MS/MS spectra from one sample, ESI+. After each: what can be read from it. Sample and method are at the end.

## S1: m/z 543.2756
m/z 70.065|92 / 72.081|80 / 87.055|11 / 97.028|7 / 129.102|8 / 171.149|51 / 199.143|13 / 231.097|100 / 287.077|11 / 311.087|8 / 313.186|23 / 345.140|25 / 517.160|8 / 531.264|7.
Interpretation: Fragments with one fitting formula: 87.055 C3H7N2O+, 72.081 C4H10N+, 70.065 C4H8N+. Often a marker: 70.065 (proline immonium); isomers are possible. Formula candidates: C22H43N2O13+ 0.10. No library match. Retention 0.6 min.

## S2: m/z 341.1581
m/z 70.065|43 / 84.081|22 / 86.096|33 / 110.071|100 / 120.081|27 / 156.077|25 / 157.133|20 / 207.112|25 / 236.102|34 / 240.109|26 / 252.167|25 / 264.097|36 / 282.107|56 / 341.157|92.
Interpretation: Fragments with one fitting formula: 120.081 C8H10N+, 86.096 C5H12N+, 84.081 C5H10N+, 70.065 C4H8N+. Often a marker: 120.081 (phenylalanine immonium), 86.096 (leucine or isoleucine immonium), 84.081 (lysine or pipecolate immonium); isomers are possible. No confident formula. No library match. Retention 0.6 min.

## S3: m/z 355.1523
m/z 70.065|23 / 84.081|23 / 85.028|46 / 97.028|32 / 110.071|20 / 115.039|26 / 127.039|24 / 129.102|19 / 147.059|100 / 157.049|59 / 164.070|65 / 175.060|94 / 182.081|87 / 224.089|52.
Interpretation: Fragments with one fitting formula: 115.039 C5H7O3+, 85.028 C4H5O2+, 84.081 C5H10N+, 70.065 C4H8N+. Often a marker: 84.081 (lysine or pipecolate immonium), 70.065 (proline immonium); isomers are possible. No confident formula. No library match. Retention 0.6 min.

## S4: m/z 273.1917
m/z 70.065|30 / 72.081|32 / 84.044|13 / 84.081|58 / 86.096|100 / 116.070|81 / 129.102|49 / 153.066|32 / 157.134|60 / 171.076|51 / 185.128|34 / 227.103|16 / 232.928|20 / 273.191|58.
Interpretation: Fragments with one fitting formula: 116.070 C5H10NO2+, 86.096 C5H12N+, 84.081 C5H10N+, 84.044 C4H6NO+, 72.081 C4H10N+, 70.065 C4H8N+. Often a marker: 86.096 (leucine or isoleucine immonium), 84.081 (lysine or pipecolate immonium), 70.065 (proline immonium); isomers are possible. Formula candidates: C12H25N4O3+ 0.33. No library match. Retention 0.7 min.

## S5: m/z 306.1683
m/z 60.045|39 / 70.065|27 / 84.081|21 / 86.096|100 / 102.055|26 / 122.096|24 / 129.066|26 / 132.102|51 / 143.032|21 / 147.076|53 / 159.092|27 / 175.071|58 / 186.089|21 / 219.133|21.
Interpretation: Fragments with one fitting formula: 122.096 C8H12N+, 102.055 C4H8NO2+, 86.096 C5H12N+, 84.081 C5H10N+, 70.065 C4H8N+, 60.045 C2H6NO+. Often a marker: 86.096 (leucine or isoleucine immonium), 84.081 (lysine or pipecolate immonium), 70.065 (proline immonium); isomers are possible. No confident formula. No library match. Retention 0.7 min.

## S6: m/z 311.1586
m/z 70.065|27 C4H8N+ / 72.081|15 C4H10N+ / 84.081|17 C5H10N+ / 86.096|100 C5H12N+ / 105.070|29 C8H9+ / 110.071|6 / 116.071|14 C5H10NO2+ (loss of C10H13NO3) / 120.081|7 C8H10N+ (loss of C7H13NO5) / 122.096|28 C8H12N+ (loss of C7H11NO5) / 129.102|16 C6H13N2O+ (loss of C9H10O4) / 136.076|6 C8H10NO+ (loss of C7H13NO4) / 156.077|18 / 180.088|17 / 266.150|24.
Interpretation: Tentative composition C15H23N2O5+. This scan alone may not settle the call. Confidence 0.71. Retention 0.7 min.

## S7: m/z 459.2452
m/z 70.065|91 C4H8N+ / 72.081|29 C4H10N+ / 76.037|5 / 86.096|44 C5H12N+ / 105.070|26 C8H9+ / 116.071|6 C5H10NO2+ / 122.096|24 C8H12N+ / 129.102|10 C6H13N2O+ / 141.101|5 C7H13N2O+ / 148.060|6 C5H10NO4+ / 217.119|6 C9H17N2O4+ / 245.113|100 C10H17N2O5+ / 288.725|5 / 454.055|6.
Interpretation: C20H35N4O8+; most likely C20H34N4O8 as [M+H]+. No structure assigned. Likely class: Polypeptides. Confidence 0.90. Retention 0.7 min.

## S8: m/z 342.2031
m/z 70.065|22 C4H8N+ / 86.097|53 C5H12N+ / 105.033|12 C7H5O+ / 105.070|13 C8H9+ / 110.071|59 C5H8N3+ / 116.070|29 C5H10NO2+ / 122.096|13 C8H12N+ / 156.077|26 C6H10N3O2+ (loss of C10H18O3) / 163.075|20 C10H11O2+ (loss of C6H17N3O3) / 183.113|17 C9H15N2O2+ (loss of C7H13NO3) / 196.060|11 C9H10NO4+ (loss of C7H18N2O) / 228.133|26 C10H18N3O3+ (loss of C6H10O2) / 296.196|27 C15H26N3O3+ (loss of CH2O2) / 342.202|100 C16H28N3O5+ precursor.
Interpretation: Tentative composition C16H28N3O5+. Confidence 0.75. Retention 0.7 min.

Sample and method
Organism or sample type: Mus musculus
MS platform: Q Exactive
Material: feces
Method: C18 UHPLC, Q Exactive, positive mode
Strain: C57BL/6N
Project: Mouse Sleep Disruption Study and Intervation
Tags: Sleep Disruption
